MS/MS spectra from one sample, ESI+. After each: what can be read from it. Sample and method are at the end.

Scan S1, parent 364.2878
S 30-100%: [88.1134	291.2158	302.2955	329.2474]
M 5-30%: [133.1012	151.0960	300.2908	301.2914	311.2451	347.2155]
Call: By mass alone: 133.1012 C10H13+. No confident formula. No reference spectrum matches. RT 0.9 min.

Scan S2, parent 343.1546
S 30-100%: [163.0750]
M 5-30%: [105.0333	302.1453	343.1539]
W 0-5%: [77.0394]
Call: [M+H]+ of C20H22O5; best candidate, uncertain: Di(propylene glycol) dibenzoate, CC(COCC(C)OC(=O)c1ccccc1)OC(=O)c1ccccc1. RT 0.9 min.
Possible structures for C20H22O5 [M+H]+ (probability): Di(propylene glycol) dibenzoate, CC(COCC(C)OC(=O)c1ccccc1)OC(=O)c1ccccc1: 69%; 2-(2-benzoyloxypropoxy)propyl benzoate, CC(COC(=O)c1ccccc1)OCC(C)OC(=O)c1ccccc1: 9%; 3-(3-benzoyloxypropoxy)propyl benzoate, O=C(OCCCOCCCOC(=O)c1ccccc1)c1ccccc1: 8%; 2-(1-benzoyloxypropan-2-yloxy)propyl benzoate, CC(COC(=O)c1ccccc1)OC(C)COC(=O)c1ccccc1: 8%; not listed: 6%
Assigned peaks: m/z 105.0333 C7H5O+; m/z 163.0750 C10H11O2+; m/z 343.1539 precursor

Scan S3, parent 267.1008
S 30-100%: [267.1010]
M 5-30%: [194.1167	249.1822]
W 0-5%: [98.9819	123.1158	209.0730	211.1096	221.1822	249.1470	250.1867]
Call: No confident formula. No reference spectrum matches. RT 0.4 min.

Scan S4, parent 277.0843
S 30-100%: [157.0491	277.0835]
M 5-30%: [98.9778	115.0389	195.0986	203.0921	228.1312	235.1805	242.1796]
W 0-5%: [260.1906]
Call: Ion formula C13H18KO4+; adduct and structure open. This ion alone may not settle the call. RT 0.5 min.

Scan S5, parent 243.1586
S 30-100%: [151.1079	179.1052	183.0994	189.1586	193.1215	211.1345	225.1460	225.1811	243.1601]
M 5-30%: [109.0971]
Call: Ion formula probably C13H23O4+. RT 0.5 min.

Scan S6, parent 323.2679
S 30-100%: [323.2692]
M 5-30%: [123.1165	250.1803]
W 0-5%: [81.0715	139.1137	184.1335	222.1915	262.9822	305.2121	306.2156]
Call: By mass alone: 123.1165 C9H15+. Ranked ion formulas (unconfirmed): C19H35N2O2+ 0.08. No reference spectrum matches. RT 0.5 min.

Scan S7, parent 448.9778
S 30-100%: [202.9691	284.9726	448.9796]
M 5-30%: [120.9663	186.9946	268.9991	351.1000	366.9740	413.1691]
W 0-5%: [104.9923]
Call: Likely inorganic or metal-containing ion. RT 0.4 min.

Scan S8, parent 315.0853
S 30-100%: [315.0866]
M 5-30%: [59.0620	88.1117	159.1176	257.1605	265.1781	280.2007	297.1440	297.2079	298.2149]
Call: By mass alone: 159.1176 C12H15+, 88.1117 C5H14N+. No confident formula. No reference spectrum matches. RT 0.5 min.

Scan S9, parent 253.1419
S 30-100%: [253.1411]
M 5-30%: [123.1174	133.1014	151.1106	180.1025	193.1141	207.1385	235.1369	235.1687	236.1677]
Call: By mass alone: 133.1014 C10H13+, 123.1174 C9H15+. No confident formula. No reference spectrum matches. RT 0.5 min.

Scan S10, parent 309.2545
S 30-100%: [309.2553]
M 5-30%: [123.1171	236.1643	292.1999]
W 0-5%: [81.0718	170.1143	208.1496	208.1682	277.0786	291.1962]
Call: C18H33N2O2+; most likely C18H32N2O2 as [M+H]+. No structure assigned. A better scan would help confirm this. RT 0.5 min.
Assigned peaks: m/z 123.1171 C9H15+; m/z 236.1643 C14H22NO2+; m/z 309.2553 precursor

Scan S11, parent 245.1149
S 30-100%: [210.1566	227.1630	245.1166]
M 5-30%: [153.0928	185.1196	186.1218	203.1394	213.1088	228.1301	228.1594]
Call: No confident formula. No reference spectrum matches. RT 0.5 min.

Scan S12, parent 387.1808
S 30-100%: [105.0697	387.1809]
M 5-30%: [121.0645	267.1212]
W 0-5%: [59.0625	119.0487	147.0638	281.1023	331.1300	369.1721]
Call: C22H27O6+; most likely C22H26O6 as [M+H]+. No structure assigned. RT 0.7 min.
Possible structures for C22H26O6 [M+H]+ (probability): Cc1ccc(C2OC3COC(c4ccc(C)cc4)OC3C(C(O)CO)O2)cc1: 51%; Cc1ccc(C2OCC(C3OC(c4ccc(C)cc4)OC3C(O)CO)O2)cc1: 5%; Cc1ccc(C2OCC(C(O)C(O)C3COC(c4ccc(C)cc4)O3)O2)cc1: 4%; not listed: 40%
Assigned peaks: m/z 105.0697 C8H9+; m/z 119.0487 C8H7O+; m/z 121.0645 C8H9O+; m/z 267.1212 C14H19O5+; m/z 281.1023 C14H17O6+; m/z 387.1809 precursor

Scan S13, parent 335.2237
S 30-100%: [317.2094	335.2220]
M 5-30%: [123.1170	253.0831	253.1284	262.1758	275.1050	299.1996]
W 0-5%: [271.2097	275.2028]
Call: Ion formula probably C20H31O4+. RT 0.4 min.
Assigned peaks: m/z 123.1170 C9H15+; m/z 299.1996 C20H27O2+; m/z 317.2094 C20H29O3+; m/z 335.2220 precursor

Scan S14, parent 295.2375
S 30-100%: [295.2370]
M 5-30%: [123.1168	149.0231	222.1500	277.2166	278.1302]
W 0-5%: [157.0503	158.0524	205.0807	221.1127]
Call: Ion formula probably C17H31N2O2+. RT 0.5 min.

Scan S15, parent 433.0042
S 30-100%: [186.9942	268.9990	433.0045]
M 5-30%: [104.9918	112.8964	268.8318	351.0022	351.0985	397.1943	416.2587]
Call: Likely salt cluster ion: C10H15O10Na6+. RT 0.4 min.

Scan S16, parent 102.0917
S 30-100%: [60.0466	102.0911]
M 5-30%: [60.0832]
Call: Ion formula probably C5H12NO+. RT 0.9 min.

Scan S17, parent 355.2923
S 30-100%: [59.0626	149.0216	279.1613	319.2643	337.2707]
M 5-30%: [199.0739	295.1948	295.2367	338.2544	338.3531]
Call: No confident formula. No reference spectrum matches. RT 0.9 min.

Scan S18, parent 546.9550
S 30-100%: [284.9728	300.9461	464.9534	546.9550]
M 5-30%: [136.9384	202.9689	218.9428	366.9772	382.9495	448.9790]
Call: Likely inorganic or metal-containing ion. RT 0.4 min.

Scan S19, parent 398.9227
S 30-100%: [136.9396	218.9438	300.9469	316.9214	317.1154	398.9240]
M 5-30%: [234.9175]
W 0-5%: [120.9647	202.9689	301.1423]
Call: Likely inorganic or metal-containing ion. RT 0.4 min.

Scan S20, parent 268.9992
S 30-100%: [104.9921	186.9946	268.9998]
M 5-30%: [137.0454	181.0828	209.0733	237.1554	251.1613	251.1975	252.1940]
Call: Likely salt cluster ion: C6H9O6Na4+. RT 0.4 min.

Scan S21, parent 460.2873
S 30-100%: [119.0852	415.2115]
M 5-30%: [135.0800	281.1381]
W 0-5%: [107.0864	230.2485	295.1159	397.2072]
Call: By mass alone: 119.0852 C9H11+. Ranked ion formulas (unconfirmed): C30H38NO3+ 0.12. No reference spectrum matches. RT 0.7 min.

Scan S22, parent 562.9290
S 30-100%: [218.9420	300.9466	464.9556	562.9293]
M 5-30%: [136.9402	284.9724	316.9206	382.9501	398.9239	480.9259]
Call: Likely inorganic or metal-containing ion. RT 0.4 min.

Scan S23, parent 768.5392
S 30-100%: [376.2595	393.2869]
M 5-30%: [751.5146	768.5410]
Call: [2M+NH4]+ of C21H33N3O3; best candidate, uncertain: CC(C)(C)C(=O)Nc1cc(NC(=O)C(C)(C)C)cc(NC(=O)C(C)(C)C)c1. This ion alone may not settle the call. RT 0.7 min.
Assigned peaks: m/z 376.2595 C21H34N3O3+; m/z 393.2869 C21H37N4O3+; m/z 751.5146 C42H67N6O6+; m/z 768.5410 precursor

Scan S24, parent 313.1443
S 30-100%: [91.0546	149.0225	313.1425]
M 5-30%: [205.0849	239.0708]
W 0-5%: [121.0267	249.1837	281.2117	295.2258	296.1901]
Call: [M+H]+ of C19H20O4; probably Benzyl butyl phthalate, CCCCOC(=O)c1ccccc1C(=O)OCc1ccccc1 or a near isomer. Likely class: Benzene and substituted derivatives. RT 0.9 min.
Possible structures for C19H20O4 [M+H]+ (probability): Benzyl butyl phthalate, CCCCOC(=O)c1ccccc1C(=O)OCc1ccccc1: 45%; not listed: 55%
Assigned peaks: m/z 91.0546 C7H7+; m/z 149.0225 C8H5O3+; m/z 205.0849 C12H13O3+; m/z 239.0708 C15H11O3+; m/z 313.1425 precursor

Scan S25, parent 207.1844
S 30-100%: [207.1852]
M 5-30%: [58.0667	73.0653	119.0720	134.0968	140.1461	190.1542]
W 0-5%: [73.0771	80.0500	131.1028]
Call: Ion formula probably C13H23N2+. This spectrum alone may not be enough to confirm it. RT 0.5 min.

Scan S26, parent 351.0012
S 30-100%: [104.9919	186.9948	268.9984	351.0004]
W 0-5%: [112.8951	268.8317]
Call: Likely salt cluster ion: C8H12O8Na5+. RT 0.4 min.

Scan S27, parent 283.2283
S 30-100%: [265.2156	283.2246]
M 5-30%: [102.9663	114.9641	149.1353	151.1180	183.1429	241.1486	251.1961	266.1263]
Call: Ion formula probably C17H31O3+. RT 0.9 min.

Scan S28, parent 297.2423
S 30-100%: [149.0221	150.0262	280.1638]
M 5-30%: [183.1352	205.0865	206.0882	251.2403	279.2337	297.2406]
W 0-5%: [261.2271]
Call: Ion formula probably C18H33O3+. This ion alone may not settle the call. Some main peaks are unassigned, so the spectrum may be mixed. RT 0.9 min.

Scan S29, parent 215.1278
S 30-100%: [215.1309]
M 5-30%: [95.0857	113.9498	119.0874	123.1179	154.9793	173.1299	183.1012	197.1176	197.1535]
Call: Precursor loses H2O to 197.1176, CH4O to 183.1012. By mass alone: 95.0857 C7H11+. No confident formula. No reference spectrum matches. RT 0.5 min.

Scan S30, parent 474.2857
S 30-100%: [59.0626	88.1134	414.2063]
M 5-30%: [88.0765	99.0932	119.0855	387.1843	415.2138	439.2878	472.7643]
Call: By mass alone: 119.0855 C9H11+, 88.0765 C4H10NO+. No confident formula. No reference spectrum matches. RT 0.5 min.

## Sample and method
Species: Mus musculus
Run details: method: QTOF positive mode; material: macrophages; genotype: RAGE knockout; treatment: palmitate + oleate
Data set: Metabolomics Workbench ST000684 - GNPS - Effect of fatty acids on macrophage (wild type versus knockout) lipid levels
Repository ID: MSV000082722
